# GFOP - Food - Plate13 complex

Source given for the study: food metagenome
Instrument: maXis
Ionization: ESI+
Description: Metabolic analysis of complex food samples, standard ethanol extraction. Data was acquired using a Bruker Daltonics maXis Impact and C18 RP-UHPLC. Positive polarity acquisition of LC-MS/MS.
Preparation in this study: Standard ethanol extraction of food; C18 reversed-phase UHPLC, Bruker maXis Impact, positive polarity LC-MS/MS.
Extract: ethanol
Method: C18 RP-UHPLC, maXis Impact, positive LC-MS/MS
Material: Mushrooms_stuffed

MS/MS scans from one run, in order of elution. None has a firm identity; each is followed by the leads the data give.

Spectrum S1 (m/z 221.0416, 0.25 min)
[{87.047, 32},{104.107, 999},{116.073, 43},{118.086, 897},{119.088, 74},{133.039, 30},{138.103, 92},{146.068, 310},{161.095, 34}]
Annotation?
Unknown.

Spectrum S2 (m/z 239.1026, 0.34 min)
[{84.044, 567} C4H6NO+,{93.034, 42} C6H5O+,{108.044, 133} C6H6NO+,{110.060, 999} C6H8NO+,{111.063, 66},{130.049, 138} C5H8NO3+,{136.039, 42} C7H6NO2+,{175.086, 92} C10H11N2O+,{176.071, 135} C10H10NO2+,{222.075, 262} C11H12NO4+]
Best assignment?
Tentatively gamma-Glutaminyl-4-hydroxybenzene, NC(CCC(=O)Nc1ccc(O)cc1)C(=O)O or a related isomer (C11H14N2O4, [M+H]+). Class: Carboxylic acids and derivatives. Estimated probability 0.51.
Chance of each structure for C11H14N2O4 [M+H]+: 0.42 gamma-Glutaminyl-4-hydroxybenzene, NC(CCC(=O)Nc1ccc(O)cc1)C(=O)O; 0.07 2-amino-5-(2-hydroxyanilino)-5-oxopentanoic acid, NC(CCC(=O)Nc1ccccc1O)C(=O)O; 0.51 other

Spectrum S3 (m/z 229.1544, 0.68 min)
[{70.066, 177} C4H8N+,{84.047, 66},{84.079, 108},{85.029, 999} C4H5O2+,{86.096, 227} C5H12N+,{116.069, 312},{134.059, 62} C8H8NO+,{135.067, 78},{144.100, 165},{185.172, 77}]
What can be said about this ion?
Likely formula C11H20N2O3 ([M+H]+, ion C11H21N2O3+). Class: Carboxylic acids and derivatives. This scan alone may not settle the call. Estimated probability 0.74.

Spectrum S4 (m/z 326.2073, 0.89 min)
[{70.066, 152} C4H8N+,{86.096, 84} C5H12N+,{116.069, 201},{183.150, 91},{187.107, 149} C8H15N2O3+,{188.069, 77},{197.038, 157},{211.143, 64} C11H19N2O2+,{213.123, 999} C10H17N2O3+,{214.128, 117}]
Annotation?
Best ion formula, uncertain: C16H28N3O4+. The call may need more than this one scan. Estimated probability 0.57.
Chance of each structure for C16H27N3O4 [M+H]+: 0.18 Ile-Pro-Pro, CCC(C)C(N)C(=O)N1CCCC1C(=O)N1CCCC1C(=O)O; 0.16 Leu-Pro-Pro, CC(C)CC(N)C(=O)N1CCCC1C(=O)N1CCCC1C(=O)O; 0.66 other

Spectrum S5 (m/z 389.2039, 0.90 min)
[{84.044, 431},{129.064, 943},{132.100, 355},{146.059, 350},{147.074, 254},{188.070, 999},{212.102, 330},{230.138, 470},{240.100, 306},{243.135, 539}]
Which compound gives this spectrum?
Fragments with one fitting formula: 84.044 C4H6NO+.

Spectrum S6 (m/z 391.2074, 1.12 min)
[{129.066, 128} C5H9N2O2+,{167.080, 99},{197.129, 95} C10H17N2O2+,{212.125, 258},{230.139, 999} C11H20NO4+,{243.137, 124} C16H19O2+,{248.151, 111} C14H20N2O2+•,{307.166, 301} C16H23N2O4+,{309.175, 100},{355.186, 333} C17H27N2O6+]
Identity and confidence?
Likely formula C17H30N2O8 ([M+H]+, ion C17H31N2O8+). Class: Carboxylic acids and derivatives. Estimated probability 0.84.
Chance of each structure for C17H30N2O8 [M+H]+: 0.15 CC(C)CC(NCC(=O)C(O)C(O)C(O)CO)C(=O)N1CCCC1C(=O)O (in silico); 0.85 other

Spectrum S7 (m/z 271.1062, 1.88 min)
[{86.099, 81},{130.051, 51} C5H8NO3+,{255.076, 66} C14H11N2O3+,{256.083, 195} C14H12N2O3+•,{271.106, 999} C15H15N2O3+ (precursor)]
Annotation?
Best ion formula, uncertain: C15H15N2O3+. This scan alone may not settle the call. Estimated probability 0.71.

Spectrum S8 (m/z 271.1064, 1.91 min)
[{177.065, 32} C9H9N2O2+,{255.077, 85} C14H11N2O3+,{256.085, 148} C14H12N2O3+•,{271.107, 999} C15H15N2O3+ (precursor)]
Identity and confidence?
Best ion formula, uncertain: C15H15N2O3+. This scan alone may not settle the call. Estimated probability 0.73.
